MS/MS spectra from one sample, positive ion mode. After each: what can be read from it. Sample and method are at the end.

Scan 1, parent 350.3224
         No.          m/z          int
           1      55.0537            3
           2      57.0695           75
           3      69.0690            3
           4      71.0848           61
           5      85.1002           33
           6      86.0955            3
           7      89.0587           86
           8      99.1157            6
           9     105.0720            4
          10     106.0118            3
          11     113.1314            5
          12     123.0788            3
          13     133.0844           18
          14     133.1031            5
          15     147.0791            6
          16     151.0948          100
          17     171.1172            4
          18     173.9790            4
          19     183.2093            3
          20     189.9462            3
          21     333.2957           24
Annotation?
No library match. No confident formula. Precursor loses NH3 to 333.2957. Small ions: 71.0848 C5H11+, 57.0695 C4H9+. RT = 494 s

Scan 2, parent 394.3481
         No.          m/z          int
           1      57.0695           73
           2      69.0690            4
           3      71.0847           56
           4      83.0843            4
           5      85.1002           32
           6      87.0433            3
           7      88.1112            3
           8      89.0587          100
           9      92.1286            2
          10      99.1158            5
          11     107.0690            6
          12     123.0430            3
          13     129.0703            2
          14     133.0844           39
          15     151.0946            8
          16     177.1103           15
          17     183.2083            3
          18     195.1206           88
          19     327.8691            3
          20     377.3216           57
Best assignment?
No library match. No confident formula. Precursor loses NH3 to 377.3216. Small ions: 71.0847 C5H11+, 57.0695 C4H9+. RT = 495 s

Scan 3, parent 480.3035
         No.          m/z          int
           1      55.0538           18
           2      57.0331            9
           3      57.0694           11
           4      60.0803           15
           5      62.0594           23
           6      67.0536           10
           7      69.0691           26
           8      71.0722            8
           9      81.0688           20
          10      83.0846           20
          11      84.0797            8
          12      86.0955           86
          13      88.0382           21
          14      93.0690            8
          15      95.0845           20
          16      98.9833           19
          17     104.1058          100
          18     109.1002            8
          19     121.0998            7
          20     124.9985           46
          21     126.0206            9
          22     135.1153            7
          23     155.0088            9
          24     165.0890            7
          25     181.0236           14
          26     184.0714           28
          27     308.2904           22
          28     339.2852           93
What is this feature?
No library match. No confident formula. Precursor loses C2H8NO4P to 339.2852. Small ions: 69.0691 C5H9+, 67.0536 C5H7+, 62.0594 C2H8NO+, 60.0803 C3H10N+, 57.0694 C4H9+, 57.0331 C3H5O+, 55.0538 C4H7+. RT = 498 s

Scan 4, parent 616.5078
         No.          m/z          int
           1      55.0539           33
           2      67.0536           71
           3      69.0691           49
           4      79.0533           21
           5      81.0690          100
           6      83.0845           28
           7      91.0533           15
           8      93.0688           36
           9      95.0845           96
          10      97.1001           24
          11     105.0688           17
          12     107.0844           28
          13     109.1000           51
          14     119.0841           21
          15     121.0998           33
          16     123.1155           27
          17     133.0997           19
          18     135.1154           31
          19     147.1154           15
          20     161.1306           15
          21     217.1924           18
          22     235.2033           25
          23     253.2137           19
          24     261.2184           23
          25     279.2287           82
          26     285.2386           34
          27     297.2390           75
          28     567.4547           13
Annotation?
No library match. No confident formula. Small ions: 69.0691 C5H9+, 67.0536 C5H7+, 55.0539 C4H7+. RT = 498 s

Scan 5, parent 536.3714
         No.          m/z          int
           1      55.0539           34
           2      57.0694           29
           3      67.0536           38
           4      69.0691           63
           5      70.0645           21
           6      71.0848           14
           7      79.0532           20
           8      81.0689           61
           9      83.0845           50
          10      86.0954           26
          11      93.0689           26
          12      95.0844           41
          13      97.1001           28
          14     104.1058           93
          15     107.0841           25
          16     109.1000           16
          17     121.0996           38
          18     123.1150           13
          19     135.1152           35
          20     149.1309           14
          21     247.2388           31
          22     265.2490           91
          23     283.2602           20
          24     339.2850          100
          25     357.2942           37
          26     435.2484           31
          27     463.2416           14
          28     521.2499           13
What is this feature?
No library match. No confident formula. Small ions: 71.0848 C5H11+, 70.0645 C4H8N+, 69.0691 C5H9+, 67.0536 C5H7+, 57.0694 C4H9+, 55.0539 C4H7+. RT = 499 s

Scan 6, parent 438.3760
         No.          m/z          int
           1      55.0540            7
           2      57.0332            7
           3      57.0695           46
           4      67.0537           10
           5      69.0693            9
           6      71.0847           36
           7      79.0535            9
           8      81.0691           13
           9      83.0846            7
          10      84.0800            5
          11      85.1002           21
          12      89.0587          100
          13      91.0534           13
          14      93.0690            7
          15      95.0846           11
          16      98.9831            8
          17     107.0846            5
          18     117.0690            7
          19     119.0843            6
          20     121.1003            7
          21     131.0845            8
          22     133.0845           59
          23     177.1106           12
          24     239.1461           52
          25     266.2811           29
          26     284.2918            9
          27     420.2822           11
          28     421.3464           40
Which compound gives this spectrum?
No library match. No confident formula. Small ions: 84.0800 C5H10N+, 81.0691 C6H9+, 79.0535 C6H7+, 69.0693 C5H9+, 67.0537 C5H7+, 57.0695 C4H9+, 57.0332 C3H5O+, 55.0540 C4H7+. RT = 506 s

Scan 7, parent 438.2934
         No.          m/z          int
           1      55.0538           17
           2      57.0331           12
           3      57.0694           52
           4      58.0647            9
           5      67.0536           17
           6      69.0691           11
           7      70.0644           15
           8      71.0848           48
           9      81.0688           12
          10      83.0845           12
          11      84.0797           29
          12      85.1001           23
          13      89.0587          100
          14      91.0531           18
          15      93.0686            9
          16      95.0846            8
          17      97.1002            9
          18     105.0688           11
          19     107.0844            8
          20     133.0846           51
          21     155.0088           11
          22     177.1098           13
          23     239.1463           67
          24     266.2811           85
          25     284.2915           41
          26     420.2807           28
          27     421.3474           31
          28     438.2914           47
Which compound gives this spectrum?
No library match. No confident formula. Small ions: 71.0848 C5H11+, 70.0644 C4H8N+, 69.0691 C5H9+, 67.0536 C5H7+, 58.0647 C3H8N+, 57.0694 C4H9+, 57.0331 C3H5O+, 55.0538 C4H7+. RT = 509 s

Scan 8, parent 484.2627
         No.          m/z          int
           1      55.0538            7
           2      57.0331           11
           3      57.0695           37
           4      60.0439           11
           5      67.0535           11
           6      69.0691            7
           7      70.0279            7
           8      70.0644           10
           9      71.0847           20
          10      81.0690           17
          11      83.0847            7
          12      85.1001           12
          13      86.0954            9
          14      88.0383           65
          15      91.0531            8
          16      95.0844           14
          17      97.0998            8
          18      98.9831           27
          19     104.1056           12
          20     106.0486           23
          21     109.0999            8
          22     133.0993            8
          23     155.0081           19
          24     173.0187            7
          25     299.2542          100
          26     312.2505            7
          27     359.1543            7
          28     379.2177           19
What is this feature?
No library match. No confident formula. Small ions: 70.0644 C4H8N+, 67.0535 C5H7+, 60.0439 C2H6NO+, 57.0695 C4H9+, 57.0331 C3H5O+, 55.0538 C4H7+. RT = 510 s

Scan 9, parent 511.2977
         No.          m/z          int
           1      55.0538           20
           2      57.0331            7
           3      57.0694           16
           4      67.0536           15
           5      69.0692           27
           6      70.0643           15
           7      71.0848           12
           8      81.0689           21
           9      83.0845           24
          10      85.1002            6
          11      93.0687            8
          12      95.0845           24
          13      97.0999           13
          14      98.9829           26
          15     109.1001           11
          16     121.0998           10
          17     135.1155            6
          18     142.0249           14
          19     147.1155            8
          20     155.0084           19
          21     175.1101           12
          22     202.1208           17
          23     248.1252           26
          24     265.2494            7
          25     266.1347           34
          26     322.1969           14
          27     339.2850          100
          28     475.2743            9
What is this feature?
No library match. No confident formula. Small ions: 71.0848 C5H11+, 70.0643 C4H8N+, 69.0692 C5H9+, 67.0536 C5H7+, 57.0694 C4H9+, 57.0331 C3H5O+, 55.0538 C4H7+. RT = 519 s

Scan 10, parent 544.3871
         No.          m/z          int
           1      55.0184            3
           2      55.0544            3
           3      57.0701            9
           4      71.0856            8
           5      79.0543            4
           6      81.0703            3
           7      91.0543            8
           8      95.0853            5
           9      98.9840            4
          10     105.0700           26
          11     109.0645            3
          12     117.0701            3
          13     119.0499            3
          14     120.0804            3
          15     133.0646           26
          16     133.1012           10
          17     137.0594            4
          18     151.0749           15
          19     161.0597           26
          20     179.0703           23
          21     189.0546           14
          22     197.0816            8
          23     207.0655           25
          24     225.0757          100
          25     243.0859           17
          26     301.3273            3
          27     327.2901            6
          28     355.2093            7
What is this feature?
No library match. No confident formula. Small ions: 133.1012 C10H13+, 105.0700 C8H9+, 91.0543 C7H7+, 71.0856 C5H11+, 57.0701 C4H9+. RT = 523 s

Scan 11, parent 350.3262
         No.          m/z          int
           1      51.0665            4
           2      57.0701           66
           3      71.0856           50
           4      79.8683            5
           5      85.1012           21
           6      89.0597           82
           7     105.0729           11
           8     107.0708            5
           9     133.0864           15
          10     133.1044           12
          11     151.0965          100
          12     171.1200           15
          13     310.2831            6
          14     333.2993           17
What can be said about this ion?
Tentatively 2-[2-(2-tridecoxyethoxy)ethoxy]ethanol, CCCCCCCCCCCCCOCCOCCOCCO or a related isomer (C19H40O4, [M+NH4]+). Estimated probability 0.57. RT = 529 s.
Ranked candidates for C19H40O4 [M+NH4]+: 2-[2-(2-tridecoxyethoxy)ethoxy]ethanol, CCCCCCCCCCCCCOCCOCCOCCO: 0.57 | 2-[2-[2-(11-methyldodecoxy)ethoxy]ethoxy]ethanol, CC(C)CCCCCCCCCCOCCOCCOCCO: 0.07 | not listed: 0.36
Peak formulas, by exact mass: m/z 57.0701 C4H9+ | m/z 71.0856 C5H11+ | m/z 85.1012 C6H13+ | m/z 107.0708 C4H11O3+ | m/z 151.0965 C6H15O4+ | m/z 333.2993 C19H41O4+ loss of NH3

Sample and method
Organism or sample type: Mus musculus
Acquired on: Q Exactive
Material: feces
Method: Q Exactive
Strain: C57BL/6J
Data set: Hyperglycemic Gut Antibiotic Resilience
Keywords: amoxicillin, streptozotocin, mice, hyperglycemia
